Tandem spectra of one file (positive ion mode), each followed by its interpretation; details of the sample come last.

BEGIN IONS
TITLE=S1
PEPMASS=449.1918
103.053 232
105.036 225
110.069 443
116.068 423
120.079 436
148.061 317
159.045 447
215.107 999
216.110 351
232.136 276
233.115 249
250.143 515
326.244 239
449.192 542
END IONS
Best ion formula, uncertain: C22H29N2O8+. A better scan would help confirm this. RT 6.6 min.
Possible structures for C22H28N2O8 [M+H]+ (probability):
  CC(=O)NC1CC(=O)OC1C(O)C(=O)NC(CC(C)C)C1Cc2cccc(O)c2C(=O)O1 24%
  other 76%
Annotated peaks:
  449.192 C22H29N2O8+ precursor
  250.143 C14H20NO3+
  233.115 C14H17O3+
  215.107 C14H15O2+
  159.045 C10H7O2+
  148.061 C5H10NO4+
  116.068 C5H10NO2+
  103.053 C8H7+

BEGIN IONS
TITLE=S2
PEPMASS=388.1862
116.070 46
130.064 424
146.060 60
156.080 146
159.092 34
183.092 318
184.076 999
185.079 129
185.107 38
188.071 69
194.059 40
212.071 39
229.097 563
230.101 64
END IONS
Ranked ion formulas (unconfirmed): C18H31NO6P+, score 0.14; C17H30N3O5S+, score 0.09. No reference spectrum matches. RT 6.3 min.

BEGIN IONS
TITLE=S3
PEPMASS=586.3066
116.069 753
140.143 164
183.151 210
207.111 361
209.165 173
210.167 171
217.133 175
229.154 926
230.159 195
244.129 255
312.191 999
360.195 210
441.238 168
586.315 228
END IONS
Best ion formula, uncertain: C26H44N5O10+. A better scan would help confirm this. RT 6.5 min.
Annotated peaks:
  244.129 C10H18N3O4+
  229.154 C11H21N2O3+
  217.133 C13H17N2O+
  209.165 C12H21N2O+
  207.111 C11H15N2O2+
  140.143 C9H18N+
  116.069 C5H10NO2+

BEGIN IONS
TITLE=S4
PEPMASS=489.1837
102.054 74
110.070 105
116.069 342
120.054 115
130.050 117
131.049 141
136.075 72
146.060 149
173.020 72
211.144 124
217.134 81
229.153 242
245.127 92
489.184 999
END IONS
C22H30N2NaO9+; most likely C22H30N2O9 as [M+Na]+. No structure assigned. This ion alone may not settle the call. RT 6.7 min.
Annotated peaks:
  489.184 C22H30N2NaO9+ precursor
  217.134 C13H17N2O+
  146.060 C9H8NO+
  136.075 C8H10NO+
  131.049 C9H7O+
  130.050 C5H8NO3+
  116.069 C5H10NO2+
  102.054 C4H8NO2+

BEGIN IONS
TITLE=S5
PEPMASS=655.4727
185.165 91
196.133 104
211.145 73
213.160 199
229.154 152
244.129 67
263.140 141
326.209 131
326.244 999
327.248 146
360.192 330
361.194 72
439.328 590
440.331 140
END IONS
C33H63N6O7+; most likely C33H62N6O7 as [M+H]+. No structure assigned. RT 6.3 min.
Annotated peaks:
  439.328 C23H43N4O4+
  229.154 C11H21N2O3+
  196.133 C11H18NO2+
  185.165 C10H21N2O+

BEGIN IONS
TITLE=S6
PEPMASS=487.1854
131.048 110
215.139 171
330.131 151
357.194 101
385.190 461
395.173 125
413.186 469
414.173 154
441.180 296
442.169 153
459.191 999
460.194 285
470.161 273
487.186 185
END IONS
Losses from the precursor: NH3 to 470.161, CO to 459.191, CH2O2 to 441.180, C2H2O3 to 413.186. Ranked ion formulas (unconfirmed): C16H31N4O13+, score 0.42; C25H31N2O6S+, score 0.28; C28H27N2O6+, score 0.18. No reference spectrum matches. RT 6.6 min.

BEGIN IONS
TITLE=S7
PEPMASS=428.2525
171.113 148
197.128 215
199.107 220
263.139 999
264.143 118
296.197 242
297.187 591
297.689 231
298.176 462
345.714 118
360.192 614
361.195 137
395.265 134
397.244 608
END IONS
Losses from the precursor: C5H8 to 360.192. Formula: undetermined. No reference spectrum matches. RT 6.0 min.

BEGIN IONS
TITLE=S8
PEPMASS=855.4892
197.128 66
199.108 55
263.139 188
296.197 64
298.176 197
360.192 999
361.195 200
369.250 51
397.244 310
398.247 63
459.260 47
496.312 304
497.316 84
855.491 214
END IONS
[M+H]+ of C43H66N8O10; a weak lead is CC(C)C(NC(=O)C(NC(=O)C1CCCN1C(=O)C(N)C(C)O)C(C)C)C(=O)NC(C(=O)N1CCCC1C(=O)N1CCCC1C(=O)NC(Cc1ccccc1)C(=O)O)C(C)C or something close to it. Class: Polypeptides. RT 6.0 min.
Possible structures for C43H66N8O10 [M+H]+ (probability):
  CC(C)C(NC(=O)C(NC(=O)C1CCCN1C(=O)C(N)C(C)O)C(C)C)C(=O)NC(C(=O)N1CCCC1C(=O)N1CCCC1C(=O)NC(Cc1ccccc1)C(=O)O)C(C)C 62%
  other 38%
Annotated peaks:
  855.491 C43H67N8O10+ precursor
  199.108 C9H15N2O3+
  197.128 C10H17N2O2+

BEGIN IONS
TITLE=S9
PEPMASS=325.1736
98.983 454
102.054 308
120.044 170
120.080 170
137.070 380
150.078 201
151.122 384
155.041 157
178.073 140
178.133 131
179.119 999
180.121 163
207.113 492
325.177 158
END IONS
C14H26N2NaO5+; most likely C14H26N2O5 as [M+Na]+. No structure assigned. A better scan would help confirm this. RT 6.5 min.
Possible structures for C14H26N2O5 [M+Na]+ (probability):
  3-hydroxydecanoyl asparagine, CCCCCCCC(O)CC(=O)NC(CC(N)=O)C(=O)O (in silico) 10%
  other 90%
Annotated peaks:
  207.113 C11H15N2O2+
  179.119 C10H15N2O+
  155.041 C4H8N2NaO3+
  151.122 C9H15N2+
  137.070 C7H9N2O+
  120.044 C7H6NO+
  102.054 C4H8NO2+

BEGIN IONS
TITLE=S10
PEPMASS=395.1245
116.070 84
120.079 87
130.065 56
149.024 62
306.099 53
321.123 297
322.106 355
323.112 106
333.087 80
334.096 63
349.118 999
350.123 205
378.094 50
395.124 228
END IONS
Best ion formula, uncertain: C21H19N2O6+. RT 6.2 min.
Annotated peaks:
  395.124 C21H19N2O6+ precursor
  378.094 C21H16NO6+ (NH3 lost)
  349.118 C20H17N2O4+ (CH2O2 lost)
  333.087 C19H13N2O4+ (C2H6O2 lost)
  322.106 C19H16NO4+ (C2H3NO2 lost)
  321.123 C19H17N2O3+ (C2H2O3 lost)
  149.024 C8H5O3+
  130.065 C9H8N+
  116.070 C5H10NO2+

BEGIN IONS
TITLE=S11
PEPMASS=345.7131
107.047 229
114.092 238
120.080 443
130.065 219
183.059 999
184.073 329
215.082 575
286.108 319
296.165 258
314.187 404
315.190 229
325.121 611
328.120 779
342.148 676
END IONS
Formula: undetermined. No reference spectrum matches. RT 6.1 min.

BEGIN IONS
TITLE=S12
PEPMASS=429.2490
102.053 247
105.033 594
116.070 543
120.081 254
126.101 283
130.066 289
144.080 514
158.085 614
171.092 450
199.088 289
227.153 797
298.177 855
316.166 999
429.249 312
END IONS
C23H33N4O4+; most likely C23H32N4O4 as [M+H]+. No structure assigned. A better scan would help confirm this. RT 6.6 min.
Annotated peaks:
  429.249 C23H33N4O4+ precursor
  227.153 C15H19N2+
  199.088 C12H11N2O+
  171.092 C11H11N2+
  144.080 C10H10N+
  130.066 C9H8N+
  126.101 C6H12N3+
  116.070 C5H10NO2+
  105.033 C7H5O+
  102.053 C4H8NO2+

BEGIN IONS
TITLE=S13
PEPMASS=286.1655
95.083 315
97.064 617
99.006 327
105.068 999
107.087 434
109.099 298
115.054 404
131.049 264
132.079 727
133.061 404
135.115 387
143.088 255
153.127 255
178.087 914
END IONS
Best ion formula, uncertain: C14H24NO5+. This ion alone may not settle the call. RT 6.4 min.
Annotated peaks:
  153.127 C10H17O+
  135.115 C10H15+
  132.079 C9H10N+
  131.049 C9H7O+
  115.054 C9H7+
  109.099 C8H13+
  107.087 C8H11+
  105.068 C8H9+
  99.006 C4H3O3+
  97.064 C6H9O+
  95.083 C7H11+

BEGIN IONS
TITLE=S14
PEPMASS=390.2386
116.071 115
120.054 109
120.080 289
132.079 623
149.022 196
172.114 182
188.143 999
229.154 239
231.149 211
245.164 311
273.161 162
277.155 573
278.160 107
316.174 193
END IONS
Best ion formula, uncertain: C21H32N3O4+. RT 6.6 min.
Annotated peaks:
  273.161 C16H21N2O2+
  245.164 C15H21N2O+
  231.149 C14H19N2O+
  229.154 C11H21N2O3+
  188.143 C13H18N+
  149.022 C8H5O3+
  132.079 C9H10N+
  120.054 C6H6N3+
  116.071 C5H10NO2+

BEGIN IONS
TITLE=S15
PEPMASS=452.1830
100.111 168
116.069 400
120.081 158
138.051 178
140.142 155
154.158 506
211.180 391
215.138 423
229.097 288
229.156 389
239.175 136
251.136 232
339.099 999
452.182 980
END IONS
By mass alone: 154.158 C10H20N+, 140.142 C9H18N+, 116.069 C5H10NO2+, 100.111 C6H14N+. Ranked ion formulas (unconfirmed): C21H30N3O6S+, score 0.10. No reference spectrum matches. RT 6.3 min.

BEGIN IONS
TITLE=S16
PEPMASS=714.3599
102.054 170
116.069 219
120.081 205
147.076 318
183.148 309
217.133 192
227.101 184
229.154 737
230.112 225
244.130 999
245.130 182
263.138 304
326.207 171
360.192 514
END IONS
By mass alone: 116.069 C5H10NO2+, 102.054 C4H8NO2+. Formula: undetermined. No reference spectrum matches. RT 6.0 min.

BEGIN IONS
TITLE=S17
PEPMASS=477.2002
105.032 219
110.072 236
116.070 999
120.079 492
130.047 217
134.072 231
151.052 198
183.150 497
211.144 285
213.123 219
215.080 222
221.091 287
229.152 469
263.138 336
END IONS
By mass alone: 116.070 C5H10NO2+. Ranked ion formulas (unconfirmed): C27H29N2O6+, score 0.11. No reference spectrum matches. RT 6.2 min.

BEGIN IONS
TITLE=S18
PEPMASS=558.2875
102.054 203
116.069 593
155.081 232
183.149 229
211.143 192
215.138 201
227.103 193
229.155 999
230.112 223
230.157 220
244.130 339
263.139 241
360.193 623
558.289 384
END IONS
Best ion formula, uncertain: C26H41N5NaO7+. This ion alone may not settle the call. RT 6.2 min.
Annotated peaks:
  558.289 C26H41N5NaO7+ precursor
  183.149 C10H19N2O+
  116.069 C5H10NO2+
  102.054 C4H8NO2+

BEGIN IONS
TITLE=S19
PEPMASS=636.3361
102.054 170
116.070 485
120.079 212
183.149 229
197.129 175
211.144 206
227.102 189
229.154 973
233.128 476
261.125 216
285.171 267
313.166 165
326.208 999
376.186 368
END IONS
By mass alone: 116.070 C5H10NO2+, 102.054 C4H8NO2+. Formula: undetermined. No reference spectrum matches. RT 6.3 min.

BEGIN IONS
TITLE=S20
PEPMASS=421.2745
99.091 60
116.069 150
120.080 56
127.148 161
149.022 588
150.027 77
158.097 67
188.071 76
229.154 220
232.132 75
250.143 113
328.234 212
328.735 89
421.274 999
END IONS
By mass alone: 127.148 C9H19+, 116.069 C5H10NO2+, 99.091 C5H11N2+. Formula: undetermined. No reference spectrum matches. RT 6.1 min.

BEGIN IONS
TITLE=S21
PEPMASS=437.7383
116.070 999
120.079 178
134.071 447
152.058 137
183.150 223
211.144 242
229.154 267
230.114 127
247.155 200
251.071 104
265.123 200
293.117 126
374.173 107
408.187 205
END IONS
By mass alone: 116.070 C5H10NO2+. Formula: undetermined. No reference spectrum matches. RT 6.2 min.

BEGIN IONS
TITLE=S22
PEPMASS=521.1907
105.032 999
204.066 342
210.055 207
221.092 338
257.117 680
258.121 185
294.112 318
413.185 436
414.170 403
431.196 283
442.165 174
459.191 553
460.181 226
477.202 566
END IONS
Losses from the precursor: CO2 to 477.202. Ranked ion formulas (unconfirmed): C28H29N2O8+, score 0.10. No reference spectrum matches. RT 6.1 min.

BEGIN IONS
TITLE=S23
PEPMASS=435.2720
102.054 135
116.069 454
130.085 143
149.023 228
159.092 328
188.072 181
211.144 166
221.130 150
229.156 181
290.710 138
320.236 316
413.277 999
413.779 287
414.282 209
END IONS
By mass alone: 116.069 C5H10NO2+, 102.054 C4H8NO2+. Formula: undetermined. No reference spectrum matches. RT 6.5 min.

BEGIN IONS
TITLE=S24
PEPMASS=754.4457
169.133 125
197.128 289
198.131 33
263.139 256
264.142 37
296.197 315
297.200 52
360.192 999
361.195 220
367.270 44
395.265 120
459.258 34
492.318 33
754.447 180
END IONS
C39H60N7O8+; most likely C39H59N7O8 as [M+H]+. No structure assigned. Class: Polypeptides. RT 6.0 min.
Possible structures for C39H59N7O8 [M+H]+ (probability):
  CC(C)C(N)C(=O)N1CCCC1C(=O)NC(C(=O)NC(C(=O)N1CCCC1C(=O)N1CCCC1C(=O)NC(Cc1ccccc1)C(=O)O)C(C)C)C(C)C (in silico) 12%
  other 88%
Annotated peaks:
  754.447 C39H60N7O8+ precursor
  197.128 C10H17N2O2+
  169.133 C9H17N2O+

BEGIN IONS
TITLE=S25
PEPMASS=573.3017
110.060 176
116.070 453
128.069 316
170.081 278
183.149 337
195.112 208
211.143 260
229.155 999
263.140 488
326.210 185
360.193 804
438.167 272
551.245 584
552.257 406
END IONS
By mass alone: 116.070 C5H10NO2+. Formula: undetermined. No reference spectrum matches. RT 6.2 min.

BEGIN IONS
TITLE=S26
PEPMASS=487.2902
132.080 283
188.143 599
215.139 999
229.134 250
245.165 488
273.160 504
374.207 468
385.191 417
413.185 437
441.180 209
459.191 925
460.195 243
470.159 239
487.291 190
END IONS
C26H39N4O5+; most likely C26H38N4O5 as [M+H]+. No structure assigned. A better scan would help confirm this. RT 6.5 min.
Annotated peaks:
  487.291 C26H39N4O5+ precursor
  273.160 C16H21N2O2+
  245.165 C15H21N2O+
  229.134 C14H17N2O+
  215.139 C10H19N2O3+
  188.143 C13H18N+
  132.080 C9H10N+

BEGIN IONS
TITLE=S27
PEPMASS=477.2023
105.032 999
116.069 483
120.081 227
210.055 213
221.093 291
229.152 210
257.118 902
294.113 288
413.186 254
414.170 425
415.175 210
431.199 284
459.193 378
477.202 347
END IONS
Losses from the precursor: H2O to 459.193, CH2O2 to 431.199, CH2O2 + H2O to 413.186. By mass alone: 116.069 C5H10NO2+. Ranked ion formulas (unconfirmed): C24H33N2O6S+, score 0.31; C27H29N2O6+, score 0.22. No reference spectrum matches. RT 6.6 min.

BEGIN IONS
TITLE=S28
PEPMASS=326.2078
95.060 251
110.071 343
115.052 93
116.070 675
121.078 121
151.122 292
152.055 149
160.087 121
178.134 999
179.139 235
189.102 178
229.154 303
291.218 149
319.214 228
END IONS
Best ion formula, uncertain: C16H28N3O4+. A better scan would help confirm this. RT 6.1 min.
Annotated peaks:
  229.154 C11H21N2O3+ (C5H7NO lost)
  151.122 C9H15N2+
  116.070 C5H10NO2+
  115.052 C9H7+
  110.071 C5H8N3+
  95.060 C5H7N2+

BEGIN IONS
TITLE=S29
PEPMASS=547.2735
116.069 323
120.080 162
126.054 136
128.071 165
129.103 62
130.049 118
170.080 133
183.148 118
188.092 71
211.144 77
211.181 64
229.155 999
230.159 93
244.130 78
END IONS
C27H39N4O8+; most likely C27H38N4O8 as [M+H]+. No structure assigned. RT 6.3 min.
Annotated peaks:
  211.181 C12H23N2O+
  211.144 C11H19N2O2+
  188.092 C8H14NO4+
  183.148 C10H19N2O+
  170.080 C8H12NO3+
  130.049 C5H8NO3+
  129.103 C6H13N2O+
  128.071 C6H10NO2+
  126.054 C6H8NO2+
  116.069 C5H10NO2+

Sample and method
Species: Photorhabdus or Xenorhabdus
Acquired on: impact
Preparation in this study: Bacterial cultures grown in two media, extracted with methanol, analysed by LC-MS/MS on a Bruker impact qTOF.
Method: Bruker impact qTOF LC-MS/MS
Extract: methanol
Material: bacterial culture extract
Title: PhotoXeno Thai screen
